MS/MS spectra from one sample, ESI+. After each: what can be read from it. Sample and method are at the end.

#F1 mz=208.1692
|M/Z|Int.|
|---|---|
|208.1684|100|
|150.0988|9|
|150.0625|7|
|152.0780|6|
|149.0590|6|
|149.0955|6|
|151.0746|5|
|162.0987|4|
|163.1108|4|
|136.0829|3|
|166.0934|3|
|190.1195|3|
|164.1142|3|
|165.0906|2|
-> Losses from the precursor: C2H7N to 163.1108, C3H9N to 149.0955. Fragment formulas: 163.1108 C11H15O+, 149.0955 C10H13O+. Best ion formula, uncertain: C13H22NO+. tR 6.0 min.

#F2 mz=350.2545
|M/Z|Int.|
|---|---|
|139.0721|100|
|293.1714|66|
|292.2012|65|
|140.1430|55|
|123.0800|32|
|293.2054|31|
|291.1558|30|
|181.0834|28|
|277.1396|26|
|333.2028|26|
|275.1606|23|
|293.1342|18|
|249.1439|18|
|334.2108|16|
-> Small ions: 140.1430 C9H18N+. No formula scored well. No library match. tR 5.9 min.

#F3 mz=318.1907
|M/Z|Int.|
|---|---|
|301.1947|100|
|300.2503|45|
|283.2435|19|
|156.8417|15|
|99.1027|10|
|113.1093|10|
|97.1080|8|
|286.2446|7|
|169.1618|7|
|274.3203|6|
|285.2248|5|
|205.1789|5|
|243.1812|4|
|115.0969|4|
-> Ion formula C15H28NO6+; adduct and structure open. This scan alone may not settle the call. tR 6.0 min.

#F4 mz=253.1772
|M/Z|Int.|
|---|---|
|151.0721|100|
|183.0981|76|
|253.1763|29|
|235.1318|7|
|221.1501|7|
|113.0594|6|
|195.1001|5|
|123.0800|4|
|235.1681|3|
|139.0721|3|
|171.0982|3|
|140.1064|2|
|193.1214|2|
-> No formula scored well. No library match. tR 5.4 min.

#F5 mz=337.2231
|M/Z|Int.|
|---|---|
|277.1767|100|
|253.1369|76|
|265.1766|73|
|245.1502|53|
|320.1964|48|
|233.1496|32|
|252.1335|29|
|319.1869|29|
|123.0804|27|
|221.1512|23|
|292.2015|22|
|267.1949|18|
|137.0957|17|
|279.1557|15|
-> Losses from the precursor: NH3 to 320.1964, CH3NO to 292.2015. No formula scored well. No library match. tR 6.2 min.

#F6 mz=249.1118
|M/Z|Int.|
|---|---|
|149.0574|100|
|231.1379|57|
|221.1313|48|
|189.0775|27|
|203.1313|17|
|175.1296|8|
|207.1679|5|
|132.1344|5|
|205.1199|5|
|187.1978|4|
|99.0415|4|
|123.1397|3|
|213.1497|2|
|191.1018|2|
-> Best ion formula, uncertain: C14H17O4+. This scan alone may not settle the call. Much of the strong signal is not assigned to this ion. tR 6.0 min.

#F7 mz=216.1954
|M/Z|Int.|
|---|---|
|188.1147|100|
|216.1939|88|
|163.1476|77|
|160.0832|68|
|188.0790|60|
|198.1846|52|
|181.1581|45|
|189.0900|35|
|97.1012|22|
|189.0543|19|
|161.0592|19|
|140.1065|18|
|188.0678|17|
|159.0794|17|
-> Losses from the precursor: H2O to 198.1846, H2O + NH3 to 181.1581. Assigned ions: 198.1846 C12H24NO+, 181.1581 C12H21O+, 163.1476 C12H19+, 97.1012 C7H13+. Ion formula C12H26NO2+; adduct and structure open. tR 6.2 min.

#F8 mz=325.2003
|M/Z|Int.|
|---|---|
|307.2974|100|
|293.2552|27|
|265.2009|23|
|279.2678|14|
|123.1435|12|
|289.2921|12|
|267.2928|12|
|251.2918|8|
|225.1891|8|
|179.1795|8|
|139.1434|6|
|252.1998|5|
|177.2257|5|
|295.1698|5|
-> Ion formula C18H29O5+; adduct and structure open. This scan alone may not settle the call. Much of the strong signal is not assigned to this ion. tR 6.2 min.

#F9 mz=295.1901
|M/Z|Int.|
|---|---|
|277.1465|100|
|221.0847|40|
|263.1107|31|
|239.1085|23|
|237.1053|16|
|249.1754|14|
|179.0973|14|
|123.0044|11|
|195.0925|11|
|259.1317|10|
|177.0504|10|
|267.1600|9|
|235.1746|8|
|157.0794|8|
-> Ion formula C17H27O4+; adduct and structure open. This scan alone may not settle the call. Much of the strong signal is not assigned to this ion. tR 5.9 min.

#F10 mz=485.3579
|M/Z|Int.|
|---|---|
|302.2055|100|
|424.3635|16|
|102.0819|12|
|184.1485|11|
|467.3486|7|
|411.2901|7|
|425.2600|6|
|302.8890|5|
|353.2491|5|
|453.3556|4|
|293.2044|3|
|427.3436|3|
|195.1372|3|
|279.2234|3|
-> Ion formula C26H49N2O6+; adduct and structure open. This scan alone may not settle the call. Much of the strong signal is not assigned to this ion. tR 5.6 min.

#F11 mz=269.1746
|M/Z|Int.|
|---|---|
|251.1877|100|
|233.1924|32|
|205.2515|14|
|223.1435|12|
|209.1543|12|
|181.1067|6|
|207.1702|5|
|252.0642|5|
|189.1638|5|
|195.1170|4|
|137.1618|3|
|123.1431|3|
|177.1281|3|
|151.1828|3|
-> Losses from the precursor: C2H4O2 to 209.1543. Ion formula C15H25O4+; adduct and structure open. This scan alone may not settle the call. Much of the strong signal is not assigned to this ion. tR 5.4 min.

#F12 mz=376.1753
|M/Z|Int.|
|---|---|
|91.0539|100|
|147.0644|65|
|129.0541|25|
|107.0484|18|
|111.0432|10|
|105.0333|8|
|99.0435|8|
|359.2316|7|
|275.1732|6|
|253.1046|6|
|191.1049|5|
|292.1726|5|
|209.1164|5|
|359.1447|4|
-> Peaks explained: 147.0644 C6H11O4+, 129.0541 C6H9O3+, 91.0539 C7H7+. Likely formula C20H22O6 ([M+NH4]+, ion C20H26NO6+). Estimated probability 0.82. tR 6.3 min.
Ranked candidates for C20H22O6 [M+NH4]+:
  0.13 OCC(O)C1OC(c2ccccc2)OC2COC(c3ccccc3)OC21
  0.08 OC1COC(c2ccccc2)OC1C(O)C1COC(c2ccccc2)O1
  0.08 OCC1OC(c2ccccc2)OC2C(CO)OC(c3ccccc3)OC12
  0.07 OC(C1COC(c2ccccc2)O1)C(O)C1COC(c2ccccc2)O1
  0.05 OC1COC(c2ccccc2)OC(C2COC(c3ccccc3)O2)C1O
  0.59 not listed

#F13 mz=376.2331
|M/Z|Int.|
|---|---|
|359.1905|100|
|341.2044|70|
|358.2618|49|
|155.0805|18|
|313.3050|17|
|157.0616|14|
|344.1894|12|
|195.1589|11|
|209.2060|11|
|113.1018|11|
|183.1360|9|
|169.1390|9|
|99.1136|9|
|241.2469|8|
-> Ion formula C18H34NO7+; adduct and structure open. This scan alone may not settle the call. Much of the strong signal is not assigned to this ion. tR 5.4 min.

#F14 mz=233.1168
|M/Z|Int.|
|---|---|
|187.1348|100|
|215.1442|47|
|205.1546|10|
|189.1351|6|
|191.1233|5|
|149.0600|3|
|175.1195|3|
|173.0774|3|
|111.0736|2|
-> Ion formula C14H17O3+; adduct and structure open. This scan alone may not settle the call. Much of the strong signal is not assigned to this ion. tR 6.0 min.

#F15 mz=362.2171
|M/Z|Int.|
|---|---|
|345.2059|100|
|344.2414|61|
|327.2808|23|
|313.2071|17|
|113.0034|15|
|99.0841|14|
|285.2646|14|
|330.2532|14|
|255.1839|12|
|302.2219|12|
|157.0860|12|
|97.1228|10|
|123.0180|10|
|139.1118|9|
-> Best ion formula, uncertain: C17H32NO7+. This scan alone may not settle the call. Much of the strong signal is not assigned to this ion. tR 5.8 min.

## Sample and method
Source: Homo sapiens
Acquired on: LTQ Orbitrap Velos
Preparation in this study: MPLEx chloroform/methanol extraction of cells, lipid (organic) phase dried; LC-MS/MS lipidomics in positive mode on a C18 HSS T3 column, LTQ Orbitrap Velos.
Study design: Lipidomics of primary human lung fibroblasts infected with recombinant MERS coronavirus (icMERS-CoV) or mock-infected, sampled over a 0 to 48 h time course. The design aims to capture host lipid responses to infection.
Treatment: mock infection (control)
Method: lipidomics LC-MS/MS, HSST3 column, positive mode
Material: primary lung fibroblasts
Time: 0 h
Dataset: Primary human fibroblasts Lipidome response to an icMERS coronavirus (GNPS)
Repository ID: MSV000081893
